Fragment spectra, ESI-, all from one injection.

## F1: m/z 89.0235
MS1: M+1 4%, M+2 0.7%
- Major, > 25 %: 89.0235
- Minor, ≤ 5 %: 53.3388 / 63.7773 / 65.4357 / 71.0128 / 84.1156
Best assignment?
Ion formula C3H5O3-; adduct and structure open. A better scan would help confirm this. RT = 1.0 min CE 57.

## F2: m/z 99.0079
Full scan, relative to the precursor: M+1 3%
- Major, > 25 %: 99.0078 [C4H3O3- precursor]
- Moderate, 5–25 %: 55.0178 [C3H3O- loss of CO2] / 63.9724 / 64.0939 / 71.0128 [C3H3O2- loss of CO] / 75.0876
What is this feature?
Likely formula C4H4O3 ([M-H]-, ion C4H3O3-). Confidence 0.76. RT = 1.0 min CE 57.
Possible structures for C4H4O3 [M-H]- (probability): 41% Succinic anhydride, O=C1CCC(=O)O1; 59% none of these

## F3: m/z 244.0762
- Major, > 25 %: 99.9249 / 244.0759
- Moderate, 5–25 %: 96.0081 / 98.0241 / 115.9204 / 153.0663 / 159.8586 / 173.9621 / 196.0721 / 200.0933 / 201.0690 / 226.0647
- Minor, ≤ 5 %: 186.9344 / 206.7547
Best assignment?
Likely formula C9H15N3O3S ([M-H]-, ion C9H14N3O3S-). Some main peaks are unassigned, so the spectrum may be mixed. The spectrum may be mixed. RT = 1.1 min CE 57.

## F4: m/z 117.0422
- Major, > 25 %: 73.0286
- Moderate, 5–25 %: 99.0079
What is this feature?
Best ion formula, uncertain: C2H5N4O2-. A better scan would help confirm this. Confidence 0.75. The spectrum may be mixed. RT = 1.0 min CE 57.
Possible structures for C2H6N4O2 [M-H]- (probability): 18% Biurea, NC(=O)NNC(N)=O; 82% none of these

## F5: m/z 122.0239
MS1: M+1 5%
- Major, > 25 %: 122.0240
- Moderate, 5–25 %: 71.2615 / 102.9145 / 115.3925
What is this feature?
Best ion formula, uncertain: C6H4NO2-. A better scan would help confirm this. RT = 1.1 min CE 57.

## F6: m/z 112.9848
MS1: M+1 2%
- Major, > 25 %: 68.9949 [CF3- loss of CO2]
- Minor, ≤ 5 %: 112.9850 [C2F3O2- precursor]
What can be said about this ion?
Likely Trifluoroacetic acid, O=C(O)C(F)(F)F (C2HF3O2, [M-H]-). Likely class: Carboxylic acids and derivatives. A better scan would help confirm this. Confidence 0.76. RT = 1.1 min CE 57.
Possible structures for C2HF3O2 [M-H]- (probability): 76% Trifluoroacetic acid, O=C(O)C(F)(F)F; 24% none of these

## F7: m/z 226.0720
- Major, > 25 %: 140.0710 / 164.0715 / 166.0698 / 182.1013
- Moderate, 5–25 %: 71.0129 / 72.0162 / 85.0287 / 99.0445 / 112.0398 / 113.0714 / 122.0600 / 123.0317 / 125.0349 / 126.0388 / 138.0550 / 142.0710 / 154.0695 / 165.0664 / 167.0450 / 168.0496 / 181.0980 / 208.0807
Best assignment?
Best ion formula, uncertain: C10H12NO5-. This ion alone may not settle the call. The spectrum may be mixed. RT = 1.0 min CE 57.

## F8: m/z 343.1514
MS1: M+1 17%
- Major, > 25 %: 116.0710 [C5H10NO2-] / 299.1607 [C14H23N2O5- loss of CO2]
- Moderate, 5–25 %: 91.9757 / 343.1532
Identity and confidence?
Best ion formula, uncertain: C15H23N2O7-. A better scan would help confirm this. Confidence 0.69. RT = 1.0 min CE 57.

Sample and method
Instrument: Thermo Q Exactive HF hybrid Orbitrap
Medium: Brain Heart Infusion
Material: bacterial growth medium
Treatment: vehicle (DMSO)
Dose: 20 µM
Run type: medium control
Sample: factor: DMSO4
Title: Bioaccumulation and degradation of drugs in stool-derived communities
